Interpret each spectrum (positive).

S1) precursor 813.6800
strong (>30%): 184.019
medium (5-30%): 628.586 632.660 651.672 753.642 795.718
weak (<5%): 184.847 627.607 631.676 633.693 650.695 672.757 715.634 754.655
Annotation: Best ion formula, uncertain: C47H94N2O6P+. A better scan would help confirm this. Retention time: 3399 s.

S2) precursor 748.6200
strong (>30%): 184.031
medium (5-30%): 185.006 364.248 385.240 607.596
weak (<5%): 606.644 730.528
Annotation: Best ion formula, uncertain: C42H87NO7P+. A better scan would help confirm this. Retention time: 3347 s.

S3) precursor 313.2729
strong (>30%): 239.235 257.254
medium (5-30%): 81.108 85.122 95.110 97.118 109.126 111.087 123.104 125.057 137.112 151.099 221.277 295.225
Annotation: Best ion formula, uncertain: C19H37O3+. A better scan would help confirm this. Some main peaks are unassigned, so the spectrum may be mixed. Retention time: 3391 s.

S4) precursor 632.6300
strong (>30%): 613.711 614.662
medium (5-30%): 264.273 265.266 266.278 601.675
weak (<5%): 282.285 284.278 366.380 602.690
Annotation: The ion is C42H82NO2+. A better scan would help confirm this. Some main peaks are unassigned, so the spectrum may be mixed. Retention time: 3442 s.

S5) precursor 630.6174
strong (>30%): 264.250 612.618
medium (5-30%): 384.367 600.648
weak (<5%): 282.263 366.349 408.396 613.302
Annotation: Best ion formula, uncertain: C42H80NO2+. A better scan would help confirm this. Some main peaks are unassigned, so the spectrum may be mixed. Retention time: 3433 s.

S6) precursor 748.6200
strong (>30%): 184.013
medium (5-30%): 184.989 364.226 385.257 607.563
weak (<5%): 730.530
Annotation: Best ion formula, uncertain: C42H87NO7P+. A better scan would help confirm this. Retention time: 3414 s.

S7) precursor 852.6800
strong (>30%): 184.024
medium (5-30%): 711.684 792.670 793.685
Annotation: Best ion formula, uncertain: C50H95NO7P+. A better scan would help confirm this. Retention time: 3435 s.

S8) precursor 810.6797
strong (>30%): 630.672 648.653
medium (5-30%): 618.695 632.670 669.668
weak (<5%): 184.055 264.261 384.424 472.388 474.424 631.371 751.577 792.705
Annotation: A weak lead: HexCer 42:2;O2, C48H91NO8, [M+H]+. A better scan would help confirm this. Retention time: 3407 s.

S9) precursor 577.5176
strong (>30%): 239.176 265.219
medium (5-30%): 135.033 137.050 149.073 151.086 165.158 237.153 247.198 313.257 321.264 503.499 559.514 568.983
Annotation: Neutral losses: H2O to 559.514. Best ion formula, uncertain: C37H69O4+. A better scan would help confirm this. Retention time: 3352 s.

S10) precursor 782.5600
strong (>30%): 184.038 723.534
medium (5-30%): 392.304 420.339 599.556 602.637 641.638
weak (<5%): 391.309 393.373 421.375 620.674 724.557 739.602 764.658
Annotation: A weak lead: PC 34:1, C42H82NO8P, [M+Na]+. A better scan would help confirm this. Retention time: 3463 s.

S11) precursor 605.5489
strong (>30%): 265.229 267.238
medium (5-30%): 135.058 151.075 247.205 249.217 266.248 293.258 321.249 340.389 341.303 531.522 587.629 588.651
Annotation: Best ion formula, uncertain: C39H73O4+. A better scan would help confirm this. Retention time: 3387 s.

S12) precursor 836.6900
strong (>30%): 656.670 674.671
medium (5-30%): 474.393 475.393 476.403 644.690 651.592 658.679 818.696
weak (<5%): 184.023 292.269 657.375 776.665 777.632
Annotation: A weak lead: HexCer 44:3;O2, C50H93NO8, [M+H]+. A better scan would help confirm this. Retention time: 3391 s.

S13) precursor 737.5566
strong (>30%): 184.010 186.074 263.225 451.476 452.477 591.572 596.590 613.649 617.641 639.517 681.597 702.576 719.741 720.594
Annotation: Best ion formula, uncertain: C42H78N2O6P+. A better scan would help confirm this. Retention time: 3456 s.

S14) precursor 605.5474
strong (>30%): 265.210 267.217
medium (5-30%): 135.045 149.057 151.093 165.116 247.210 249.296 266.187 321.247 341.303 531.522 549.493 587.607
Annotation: Best ion formula, uncertain: C39H73O4+. A better scan would help confirm this. Retention time: 3454 s.

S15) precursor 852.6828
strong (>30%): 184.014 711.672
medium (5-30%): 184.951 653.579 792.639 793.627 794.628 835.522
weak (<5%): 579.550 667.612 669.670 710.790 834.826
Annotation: Neutral losses: C2H8NO4P to 711.672. Best ion formula, uncertain: C50H95NO7P+. A better scan would help confirm this. Retention time: 3371 s.

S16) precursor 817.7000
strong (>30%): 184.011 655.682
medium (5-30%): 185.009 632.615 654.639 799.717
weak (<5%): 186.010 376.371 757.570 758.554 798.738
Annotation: Best ion formula, uncertain: C47H96N2O6P+. What was isolated is the M+2 isotope of that ion. Retention time: 3411 s.

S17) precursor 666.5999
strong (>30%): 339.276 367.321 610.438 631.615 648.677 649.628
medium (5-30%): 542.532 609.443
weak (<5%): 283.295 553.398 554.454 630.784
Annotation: Best ion formula, uncertain: C41H80NO5+. Some main peaks are unassigned, so the spectrum may be mixed. Retention time: 3410 s.

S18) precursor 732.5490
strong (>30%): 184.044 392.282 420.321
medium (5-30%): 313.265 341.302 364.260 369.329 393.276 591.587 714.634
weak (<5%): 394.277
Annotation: Formula candidates: C40H79NO8P+ 0.37. Retention time: 3447 s.

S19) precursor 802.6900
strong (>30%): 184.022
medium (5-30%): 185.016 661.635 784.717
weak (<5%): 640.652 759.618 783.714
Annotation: Best ion formula, uncertain: C50H92NO6+. A better scan would help confirm this. Retention time: 3368 s.

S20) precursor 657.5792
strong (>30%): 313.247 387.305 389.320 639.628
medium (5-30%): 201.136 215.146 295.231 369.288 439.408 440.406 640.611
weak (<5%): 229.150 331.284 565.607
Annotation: Best ion formula, uncertain: C43H77O4+. A better scan would help confirm this. Some main peaks are unassigned, so the spectrum may be mixed. Retention time: 3443 s.

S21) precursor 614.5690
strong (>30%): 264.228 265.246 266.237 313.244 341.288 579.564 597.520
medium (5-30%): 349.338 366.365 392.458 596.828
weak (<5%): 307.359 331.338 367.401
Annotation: Best ion formula, uncertain: C37H76NO5+. A better scan would help confirm this. Retention time: 3438 s.

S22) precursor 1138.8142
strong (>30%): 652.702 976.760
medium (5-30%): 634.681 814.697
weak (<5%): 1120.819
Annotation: Neutral losses: C6H10O5 to 976.760. Likely formula C60H115NO18 ([M+H]+, ion C60H116NO18+). A better scan would help confirm this. Retention time: 3403 s.
Ranked candidates for C60H115NO18 [M+H]+: Gb3Cer d18:0/24:0, CCCCCCCCCCCCCCCCCCCCCCCC(=O)NC(COC1OC(CO)C(OC2OC(CO)C(OC3OC(CO)C(O)C(O)C3O)C(O)C2O)C(O)C1O)C(O)CCCCCCCCCCCCCCC (12%); iGb3Cer d18:0/24:0, CCCCCCCCCCCCCCCCCCCCCCCC(=O)NC(COC1OC(CO)C(OC2OC(CO)C(O)C(OC3OC(CO)C(O)C(O)C3O)C2O)C(O)C1O)C(O)CCCCCCCCCCCCCCC (5%); not listed (83%)

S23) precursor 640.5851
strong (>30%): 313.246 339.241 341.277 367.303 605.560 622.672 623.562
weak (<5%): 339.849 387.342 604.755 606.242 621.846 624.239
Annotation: Neutral losses: NH3 to 623.562. The ion is C39H78NO5+. A better scan would help confirm this. Some main peaks are unassigned, so the spectrum may be mixed. Retention time: 3406 s.

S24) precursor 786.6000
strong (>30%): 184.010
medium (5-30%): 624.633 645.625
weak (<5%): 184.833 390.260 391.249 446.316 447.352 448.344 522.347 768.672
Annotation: Best ion formula, uncertain: C44H85NO8P+. A better scan would help confirm this. Retention time: 3394 s.

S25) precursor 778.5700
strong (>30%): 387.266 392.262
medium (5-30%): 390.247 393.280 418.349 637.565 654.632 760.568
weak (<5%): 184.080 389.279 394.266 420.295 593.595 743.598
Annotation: Neutral losses: H2O to 760.568. Best ion formula, uncertain: C45H81NO7P+. A better scan would help confirm this. Retention time: 3358 s.

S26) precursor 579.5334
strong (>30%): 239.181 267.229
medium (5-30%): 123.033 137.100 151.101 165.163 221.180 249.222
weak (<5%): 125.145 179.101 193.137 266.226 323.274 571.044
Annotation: Best ion formula, uncertain: C37H71O4+. Retention time: 3432 s.

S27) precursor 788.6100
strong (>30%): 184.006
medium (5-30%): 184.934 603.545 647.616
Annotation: Best ion formula, uncertain: C44H87NO8P+. A better scan would help confirm this. Retention time: 3393 s.

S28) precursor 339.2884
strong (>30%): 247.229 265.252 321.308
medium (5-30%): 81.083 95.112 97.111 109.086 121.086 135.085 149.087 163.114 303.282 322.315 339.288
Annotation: Best ion formula, uncertain: C21H39O3+. Some main peaks are unassigned, so the spectrum may be mixed. Retention time: 3386 s.

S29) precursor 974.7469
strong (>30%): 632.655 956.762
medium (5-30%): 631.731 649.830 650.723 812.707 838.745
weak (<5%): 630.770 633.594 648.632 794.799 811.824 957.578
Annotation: Best ion formula, uncertain: C54H104NO13+. A better scan would help confirm this. Some main peaks are unassigned, so the spectrum may be mixed. Retention time: 3388 s.

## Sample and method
Organism or sample type: Homo sapiens
Acquired on: LTQ Orbitrap Velos
Preparation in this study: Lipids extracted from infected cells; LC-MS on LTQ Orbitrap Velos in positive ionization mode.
Treatment: mock infection
Material: cells
Strain: 2B4
Method: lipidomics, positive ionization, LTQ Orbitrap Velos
Time: 60 h post-infection
Dose: MOI 5
Study: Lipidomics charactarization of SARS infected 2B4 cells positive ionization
Tags: proteomics
